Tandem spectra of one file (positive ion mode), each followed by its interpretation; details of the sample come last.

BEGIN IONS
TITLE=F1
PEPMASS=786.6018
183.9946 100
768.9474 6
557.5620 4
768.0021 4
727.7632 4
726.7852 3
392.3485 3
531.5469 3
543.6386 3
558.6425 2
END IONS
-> Ion formula probably C44H85NO8P+. Confidence 0.77. Retention time: 4159 s.

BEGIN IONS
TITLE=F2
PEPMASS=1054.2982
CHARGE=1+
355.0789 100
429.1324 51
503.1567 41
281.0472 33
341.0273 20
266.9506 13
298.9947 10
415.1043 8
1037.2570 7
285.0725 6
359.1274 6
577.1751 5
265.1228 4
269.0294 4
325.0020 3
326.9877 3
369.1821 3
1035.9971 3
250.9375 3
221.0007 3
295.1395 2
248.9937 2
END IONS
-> Likely siloxane background ion. A better scan would help confirm this. Confidence 0.93. Retention time: 4097 s.

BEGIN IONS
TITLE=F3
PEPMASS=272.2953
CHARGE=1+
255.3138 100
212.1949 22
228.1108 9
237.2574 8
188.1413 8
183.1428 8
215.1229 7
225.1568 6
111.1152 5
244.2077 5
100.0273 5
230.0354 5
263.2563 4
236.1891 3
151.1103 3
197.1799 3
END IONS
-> Ion formula probably C17H38NO+. Some main peaks are unassigned, so the spectrum may be mixed. Retention time: 4127 s.

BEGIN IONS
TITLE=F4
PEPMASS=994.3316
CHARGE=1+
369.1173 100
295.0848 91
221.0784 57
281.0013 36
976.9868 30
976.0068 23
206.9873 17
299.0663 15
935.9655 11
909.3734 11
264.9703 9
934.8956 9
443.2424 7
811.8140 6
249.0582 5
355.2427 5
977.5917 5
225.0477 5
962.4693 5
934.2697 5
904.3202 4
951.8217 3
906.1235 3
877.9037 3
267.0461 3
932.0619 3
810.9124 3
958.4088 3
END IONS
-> Likely siloxane background ion. A better scan would help confirm this. Confidence 0.93. Retention time: 4101 s.

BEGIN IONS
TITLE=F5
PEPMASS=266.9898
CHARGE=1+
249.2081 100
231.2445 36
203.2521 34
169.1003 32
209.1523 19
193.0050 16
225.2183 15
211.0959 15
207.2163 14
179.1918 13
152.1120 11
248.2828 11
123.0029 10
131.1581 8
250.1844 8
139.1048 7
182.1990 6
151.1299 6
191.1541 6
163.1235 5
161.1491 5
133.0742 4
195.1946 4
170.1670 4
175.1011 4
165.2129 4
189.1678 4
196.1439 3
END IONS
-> Likely inorganic or metal-containing ion. A better scan would help confirm this. Confidence 0.78. Retention time: 4084 s.

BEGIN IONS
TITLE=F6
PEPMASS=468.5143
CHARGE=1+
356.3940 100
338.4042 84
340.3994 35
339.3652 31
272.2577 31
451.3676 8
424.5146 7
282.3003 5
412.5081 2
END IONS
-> The ion is C31H66NO+. A better scan would help confirm this. Some main peaks are unassigned, so the spectrum may be mixed. Retention time: 4214 s.

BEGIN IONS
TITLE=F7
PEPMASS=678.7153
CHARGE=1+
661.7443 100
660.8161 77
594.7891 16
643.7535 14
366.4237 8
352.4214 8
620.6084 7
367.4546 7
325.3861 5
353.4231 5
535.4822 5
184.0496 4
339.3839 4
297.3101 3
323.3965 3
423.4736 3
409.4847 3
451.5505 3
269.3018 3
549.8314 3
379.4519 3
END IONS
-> Ion formula probably C45H92NO2+. A better scan would help confirm this. Retention time: 4123 s.

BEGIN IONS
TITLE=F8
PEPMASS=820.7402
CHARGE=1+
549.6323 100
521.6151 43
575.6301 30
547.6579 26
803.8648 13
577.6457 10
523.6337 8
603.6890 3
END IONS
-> Ion formula probably C51H98NO6+. A better scan would help confirm this. Retention time: 4190 s.

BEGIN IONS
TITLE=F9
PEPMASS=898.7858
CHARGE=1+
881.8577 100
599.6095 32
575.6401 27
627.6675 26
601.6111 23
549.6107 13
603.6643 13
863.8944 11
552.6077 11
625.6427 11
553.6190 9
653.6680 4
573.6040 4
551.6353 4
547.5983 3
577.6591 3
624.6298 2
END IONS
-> Ion formula probably C57H104NO6+. Retention time: 4219 s.

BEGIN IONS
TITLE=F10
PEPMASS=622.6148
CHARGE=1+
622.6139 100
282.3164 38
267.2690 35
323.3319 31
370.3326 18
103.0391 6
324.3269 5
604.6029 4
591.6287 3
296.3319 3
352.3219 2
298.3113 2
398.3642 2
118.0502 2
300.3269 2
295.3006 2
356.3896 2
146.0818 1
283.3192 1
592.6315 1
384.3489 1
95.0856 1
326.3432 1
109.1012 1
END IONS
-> Tentatively the lipid Cer 40:1;O2 (C40H79NO3, [M+H]+). A better scan would help confirm this. Confidence 0.64. Retention time: 4145 s.
Assigned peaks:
  103.0391 = C4H7O3+
  118.0502 = C4H8NO3+
  267.2690 = C18H35O+
  282.3164 = C19H40N+
  295.3006 = C20H39O+
  296.3319 = C20H42N+
  298.3113 = C19H40NO+
  300.3269 = C19H42NO+
  323.3319 = C22H43O+
  324.3269 = C21H42NO+
  352.3219 = C22H42NO2+
  356.3896 = C23H50NO+
  370.3326 = C22H44NO3+
  398.3642 = C24H48NO3+
  604.6029 = C40H78NO2+ (loss of H2O)
  622.6139 = C40H80NO3+ (precursor)

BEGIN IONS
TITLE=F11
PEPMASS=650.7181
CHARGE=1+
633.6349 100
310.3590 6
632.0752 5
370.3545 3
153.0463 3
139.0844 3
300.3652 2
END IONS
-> Likely inorganic or metal-containing ion. A better scan would help confirm this. Confidence 0.77. Retention time: 4216 s.

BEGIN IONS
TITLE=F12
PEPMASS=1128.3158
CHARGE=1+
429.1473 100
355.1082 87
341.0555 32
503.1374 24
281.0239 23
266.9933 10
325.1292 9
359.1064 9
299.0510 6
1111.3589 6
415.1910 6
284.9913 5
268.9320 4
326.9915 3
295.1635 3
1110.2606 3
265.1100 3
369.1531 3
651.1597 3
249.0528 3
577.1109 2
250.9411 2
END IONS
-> Likely siloxane background ion. A better scan would help confirm this. Confidence 0.93. Retention time: 4140 s.

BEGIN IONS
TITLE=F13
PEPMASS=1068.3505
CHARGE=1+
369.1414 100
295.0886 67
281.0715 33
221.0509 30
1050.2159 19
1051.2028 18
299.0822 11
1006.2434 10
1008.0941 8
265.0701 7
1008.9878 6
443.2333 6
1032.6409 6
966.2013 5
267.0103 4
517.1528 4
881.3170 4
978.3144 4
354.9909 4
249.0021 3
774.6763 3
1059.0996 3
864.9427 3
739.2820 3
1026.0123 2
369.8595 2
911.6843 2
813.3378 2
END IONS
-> Likely siloxane background ion. A better scan would help confirm this. Confidence 0.93. Retention time: 4138 s.

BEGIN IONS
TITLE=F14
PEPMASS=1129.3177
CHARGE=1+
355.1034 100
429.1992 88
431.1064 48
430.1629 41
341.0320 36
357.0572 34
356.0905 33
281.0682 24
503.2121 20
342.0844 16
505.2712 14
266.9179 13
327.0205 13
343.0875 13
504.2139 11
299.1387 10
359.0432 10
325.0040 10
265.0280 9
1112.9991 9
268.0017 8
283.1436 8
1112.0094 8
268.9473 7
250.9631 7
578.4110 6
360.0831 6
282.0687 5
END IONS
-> Likely siloxane background ion. A better scan would help confirm this. Confidence 0.93. Retention time: 4144 s.

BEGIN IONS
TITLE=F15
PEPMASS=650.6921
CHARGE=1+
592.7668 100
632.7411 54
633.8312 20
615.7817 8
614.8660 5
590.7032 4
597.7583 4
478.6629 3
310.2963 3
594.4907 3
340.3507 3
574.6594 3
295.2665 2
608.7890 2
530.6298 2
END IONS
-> Likely inorganic or metal-containing ion. Confidence 0.65. Retention time: 4113 s.

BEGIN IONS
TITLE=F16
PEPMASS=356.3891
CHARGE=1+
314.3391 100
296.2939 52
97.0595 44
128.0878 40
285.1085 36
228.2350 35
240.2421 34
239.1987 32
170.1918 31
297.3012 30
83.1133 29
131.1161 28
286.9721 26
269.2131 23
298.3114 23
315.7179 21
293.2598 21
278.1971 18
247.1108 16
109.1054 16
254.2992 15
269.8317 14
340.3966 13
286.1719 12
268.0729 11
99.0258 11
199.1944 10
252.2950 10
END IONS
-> Ion formula probably C23H50NO+. A better scan would help confirm this. Some main peaks are unassigned, so the spectrum may be mixed. Retention time: 4078 s.

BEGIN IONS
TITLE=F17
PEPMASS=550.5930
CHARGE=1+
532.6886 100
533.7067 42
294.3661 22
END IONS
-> The ion is C37H76NO+. A better scan would help confirm this. Retention time: 4086 s.

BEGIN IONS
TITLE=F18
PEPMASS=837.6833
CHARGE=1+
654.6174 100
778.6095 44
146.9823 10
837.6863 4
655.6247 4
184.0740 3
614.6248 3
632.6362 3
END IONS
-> Probably SM 42:1;O2, C47H95N2O6P, as [M+Na]+. Confidence 0.83. Retention time: 4179 s.
Assigned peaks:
  146.9823 = C2H5NaO4P+
  778.6095 = C44H86NNaO6P+ (loss of C3H9N)
  837.6863 = C47H95N2NaO6P+ (precursor)

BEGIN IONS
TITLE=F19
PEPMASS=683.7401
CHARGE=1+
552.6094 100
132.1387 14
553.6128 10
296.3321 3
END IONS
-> Likely inorganic or metal-containing ion. Confidence 0.80. Retention time: 4173 s.

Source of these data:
Source: Homo sapiens
Acquired on: LTQ Orbitrap Velos
Method: lipidomics LC-MS/MS, positive mode, HSS T3, LTQ Orbitrap Velos
Material: primary lung fibroblasts
Time: 48 h
Treatment: mock infection (no virus)
Dataset: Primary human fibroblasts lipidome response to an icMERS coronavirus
